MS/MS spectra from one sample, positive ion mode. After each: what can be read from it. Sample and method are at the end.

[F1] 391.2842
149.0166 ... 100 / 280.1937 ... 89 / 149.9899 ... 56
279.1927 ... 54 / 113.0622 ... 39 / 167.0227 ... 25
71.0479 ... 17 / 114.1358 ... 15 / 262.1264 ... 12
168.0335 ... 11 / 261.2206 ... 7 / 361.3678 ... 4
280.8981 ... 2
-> Best ion formula, uncertain: C24H39O4+. A better scan would help confirm this. Much of the strong signal is not assigned to this ion. Observed at 13.1 min.

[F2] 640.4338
280.1690 ... 100 (C19H22NO+) / 361.3433 ... 57 / 622.5048 ... 20
182.2254 ... 5 / 623.6783 ... 3
-> Best ion formula, uncertain: C35H63NO7P+. A better scan would help confirm this. Observed at 14.1 min.

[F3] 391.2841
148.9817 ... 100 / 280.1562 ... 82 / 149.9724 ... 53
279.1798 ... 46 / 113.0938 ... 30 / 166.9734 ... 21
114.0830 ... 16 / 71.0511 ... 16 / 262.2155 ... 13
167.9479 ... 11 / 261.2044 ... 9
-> Best ion formula, uncertain: C24H39O4+. A better scan would help confirm this. Much of the strong signal is not assigned to this ion. Observed at 14.6 min.

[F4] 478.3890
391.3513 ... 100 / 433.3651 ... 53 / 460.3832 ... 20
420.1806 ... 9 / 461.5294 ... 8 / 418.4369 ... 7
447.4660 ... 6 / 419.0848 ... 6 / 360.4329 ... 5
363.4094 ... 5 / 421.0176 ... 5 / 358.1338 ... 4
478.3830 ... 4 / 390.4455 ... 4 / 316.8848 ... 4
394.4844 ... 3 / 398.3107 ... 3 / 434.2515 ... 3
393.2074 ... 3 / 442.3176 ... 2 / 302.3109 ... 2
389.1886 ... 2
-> Best ion formula, uncertain: C29H52NO4+. A better scan would help confirm this. Much of the strong signal is not assigned to this ion. Observed at 15.0 min.

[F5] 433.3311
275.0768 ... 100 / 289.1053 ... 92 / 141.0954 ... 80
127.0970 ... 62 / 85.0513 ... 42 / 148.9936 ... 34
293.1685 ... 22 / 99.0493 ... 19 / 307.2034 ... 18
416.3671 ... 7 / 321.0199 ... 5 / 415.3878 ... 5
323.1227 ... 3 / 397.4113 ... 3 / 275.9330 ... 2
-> Best ion formula, uncertain: C27H45O4+. A better scan would help confirm this. Much of the strong signal is not assigned to this ion. Observed at 15.3 min.

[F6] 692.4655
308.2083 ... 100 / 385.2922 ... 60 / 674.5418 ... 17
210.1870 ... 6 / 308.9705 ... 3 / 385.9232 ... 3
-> Best ion formula, uncertain: C39H67NO7P+. A better scan would help confirm this. Observed at 15.8 min.

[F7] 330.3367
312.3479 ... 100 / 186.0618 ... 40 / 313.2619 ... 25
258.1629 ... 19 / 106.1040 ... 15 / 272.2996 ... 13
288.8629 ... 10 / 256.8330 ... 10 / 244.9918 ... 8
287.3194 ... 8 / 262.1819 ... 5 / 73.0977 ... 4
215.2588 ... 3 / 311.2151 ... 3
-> Best ion formula, uncertain: C20H44NO2+. Observed at 16.0 min.

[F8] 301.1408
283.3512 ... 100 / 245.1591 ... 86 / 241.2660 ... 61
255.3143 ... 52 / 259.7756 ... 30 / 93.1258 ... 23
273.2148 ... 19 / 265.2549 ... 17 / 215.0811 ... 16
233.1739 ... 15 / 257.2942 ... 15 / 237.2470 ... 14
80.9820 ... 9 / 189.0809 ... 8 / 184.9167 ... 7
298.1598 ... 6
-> The ion is C16H22NaO4+. This ion alone may not settle the call. Much of the strong signal is not assigned to this ion. Observed at 16.3 min.

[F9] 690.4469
647.4061 ... 100 (C35H61NaO7P+ loss of C2H5N) / 549.4289 ... 87 / 184.0735 ... 78
164.0086 ... 69 (C2H8NNaO4P+) / 120.9662 ... 47 / 463.2230 ... 43 (C23H37NaO6P+)
223.2061 ... 32 (C15H27O+) / 527.4464 ... 15 (C35H59O3+) / 145.9980 ... 13 (C2H6NNaO3P+)
567.4394 ... 10 / 690.4492 ... 10 (precursor) / 361.1754 ... 10 (C15H31NaO6P+)
121.1013 ... 8 (C9H13+) / 330.1809 ... 7 (C14H30NNaO4P+) / 176.9926 ... 7 (C3H7NaO5P+)
95.0854 ... 6 (C7H11+) / 97.0647 ... 6 (C6H9O+) / 185.0774 ... 5
135.1171 ... 5 (C10H15+) / 203.1800 ... 5 (C15H23+) / 93.0697 ... 4 (C7H9+)
343.1649 ... 4 (C15H29NaO5P+)
-> Best ion formula, uncertain: C37H66NNaO7P+. Observed at 16.4 min.

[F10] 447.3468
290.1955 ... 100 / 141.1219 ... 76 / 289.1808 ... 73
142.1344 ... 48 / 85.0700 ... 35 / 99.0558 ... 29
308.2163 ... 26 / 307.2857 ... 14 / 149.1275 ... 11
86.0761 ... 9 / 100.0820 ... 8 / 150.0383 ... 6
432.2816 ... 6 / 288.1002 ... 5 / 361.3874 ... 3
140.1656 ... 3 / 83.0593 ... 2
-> C28H47O4+; most likely C28H46O4 as [M+H]+. No structure assigned. Much of the strong signal is not assigned to this ion. Observed at 16.8 min.

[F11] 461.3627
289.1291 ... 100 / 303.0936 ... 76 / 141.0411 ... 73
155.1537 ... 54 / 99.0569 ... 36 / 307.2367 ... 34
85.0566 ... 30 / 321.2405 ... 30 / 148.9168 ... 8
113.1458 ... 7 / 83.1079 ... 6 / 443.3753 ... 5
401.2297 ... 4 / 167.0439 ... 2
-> The ion is C29H49O4+. A better scan would help confirm this. Much of the strong signal is not assigned to this ion. Observed at 16.9 min.

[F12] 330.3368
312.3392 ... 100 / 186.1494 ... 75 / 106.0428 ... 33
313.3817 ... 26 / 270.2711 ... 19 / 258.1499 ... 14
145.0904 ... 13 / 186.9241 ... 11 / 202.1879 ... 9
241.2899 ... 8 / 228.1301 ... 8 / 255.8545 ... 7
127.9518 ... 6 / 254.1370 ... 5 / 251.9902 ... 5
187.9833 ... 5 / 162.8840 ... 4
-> Best ion formula, uncertain: C20H44NO2+. Observed at 16.9 min.

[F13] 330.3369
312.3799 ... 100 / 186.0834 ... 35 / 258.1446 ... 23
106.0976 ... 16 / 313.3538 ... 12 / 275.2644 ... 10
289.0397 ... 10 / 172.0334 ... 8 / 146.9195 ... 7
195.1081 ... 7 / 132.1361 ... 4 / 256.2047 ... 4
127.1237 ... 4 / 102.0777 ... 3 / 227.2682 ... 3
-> Best ion formula, uncertain: C20H44NO2+. Observed at 17.4 min.

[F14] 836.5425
207.9984 ... 100 / 595.4702 ... 22 (C32H68O7P+) / 651.5270 ... 22
120.9661 ... 20 / 650.5203 ... 19 / 209.0024 ... 12
146.9819 ... 11 / 719.4624 ... 10 / 341.3049 ... 9 (C21H41O3+)
629.5434 ... 8 / 210.0029 ... 7 / 628.5374 ... 6
342.3085 ... 6 / 573.4882 ... 5 (C37H65O4+) / 778.5398 ... 5 (C44H77NO8P+ loss of C2H2O2)
110.0212 ... 4 / 737.5482 ... 3 / 649.5154 ... 2
668.5336 ... 2 / 95.0854 ... 2 / 184.0737 ... 2
-> The ion is C46H79NO10P+. A better scan would help confirm this. Observed at 18.0 min.

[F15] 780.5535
184.0159 ... 100 (C7H7NO3P+) / 720.5516 ... 20 / 721.5363 ... 11
596.5623 ... 4 (C37H74NO4+)
-> C44H79NO8P+; most likely C44H78NO8P as [M+H]+. No structure assigned. Observed at 18.1 min.

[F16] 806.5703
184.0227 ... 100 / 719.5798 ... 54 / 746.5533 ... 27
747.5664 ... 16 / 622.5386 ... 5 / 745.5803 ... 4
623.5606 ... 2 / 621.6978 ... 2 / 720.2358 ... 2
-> Best ion formula, uncertain: C46H81NO8P+. A better scan would help confirm this. Observed at 18.2 min.

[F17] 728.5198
146.9820 ... 100 (C2H5NaO4P+) / 545.4545 ... 61 (C33H62NaO4+) / 523.4728 ... 55 (C33H63O4+)
669.4473 ... 20 (C35H67NaO8P+ loss of C3H9N) / 728.5090 ... 11 / 441.2379 ... 4 (C21H39NaO6P+)
413.2073 ... 3 / 211.2059 ... 2
-> C38H76NNaO8P+; most likely C38H76NO8P as [M+Na]+. No structure assigned. Class: Glycerophospholipids. Observed at 18.7 min.

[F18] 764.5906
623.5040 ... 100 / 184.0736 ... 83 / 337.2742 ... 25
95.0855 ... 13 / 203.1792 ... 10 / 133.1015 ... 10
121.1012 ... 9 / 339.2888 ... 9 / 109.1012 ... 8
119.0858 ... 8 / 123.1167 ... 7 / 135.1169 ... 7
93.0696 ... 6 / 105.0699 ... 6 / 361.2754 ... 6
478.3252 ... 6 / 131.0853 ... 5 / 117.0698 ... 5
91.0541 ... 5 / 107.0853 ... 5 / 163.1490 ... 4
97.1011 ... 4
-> By mass alone: 135.1169 C10H15+, 133.1015 C10H13+, 131.0853 C10H11+, 123.1167 C9H15+, 121.1012 C9H13+, 119.0858 C9H11+, 109.1012 C8H13+, 105.0699 C8H9+, 95.0855 C7H11+, 93.0696 C7H9+. No formula scored well. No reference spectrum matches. Observed at 18.8 min.

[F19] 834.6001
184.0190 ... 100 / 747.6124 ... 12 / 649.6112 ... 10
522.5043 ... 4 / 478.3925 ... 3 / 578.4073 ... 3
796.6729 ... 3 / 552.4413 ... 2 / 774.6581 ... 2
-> The ion is C48H85NO8P+. A better scan would help confirm this. Much of the strong signal is not assigned to this ion. Observed at 19.6 min.

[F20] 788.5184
647.5020 ... 100 / 164.0085 ... 40 (C2H8NNaO4P+) / 625.5203 ... 26 (C41H69O4+)
120.9662 ... 23 / 745.4790 ... 10 (C41H71NaO8P+ loss of C2H5N) / 339.2900 ... 9 (C21H39O3+)
184.0735 ... 6 / 463.2227 ... 5 (C23H37NaO6P+) / 665.5124 ... 3
441.2383 ... 3 / 145.9978 ... 3 / 185.0773 ... 2
459.2485 ... 2
-> Best ion formula, uncertain: C43H76NNaO8P+. Class: Glycerophospholipids. Observed at 19.8 min.

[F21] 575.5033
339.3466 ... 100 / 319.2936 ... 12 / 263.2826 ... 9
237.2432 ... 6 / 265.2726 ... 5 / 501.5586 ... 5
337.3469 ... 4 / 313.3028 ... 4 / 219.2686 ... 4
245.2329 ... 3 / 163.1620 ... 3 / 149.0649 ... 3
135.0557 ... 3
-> Best ion formula, uncertain: C37H67O4+. Observed at 20.0 min.

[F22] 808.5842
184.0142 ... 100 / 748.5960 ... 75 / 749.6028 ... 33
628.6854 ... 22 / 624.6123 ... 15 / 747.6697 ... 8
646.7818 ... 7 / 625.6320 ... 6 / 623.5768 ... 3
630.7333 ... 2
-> Best ion formula, uncertain: C46H83NO8P+. A better scan would help confirm this. Observed at 20.1 min.

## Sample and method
Organism: Homo sapiens
MS platform: LTQ Orbitrap Velos
Dose: 5 uM
Method: positive ion mode lipidomics, LC-MS/MS
Material: cultured cells (lipid extract)
Strain: Huh7 cell line
Time: 72 h
Study: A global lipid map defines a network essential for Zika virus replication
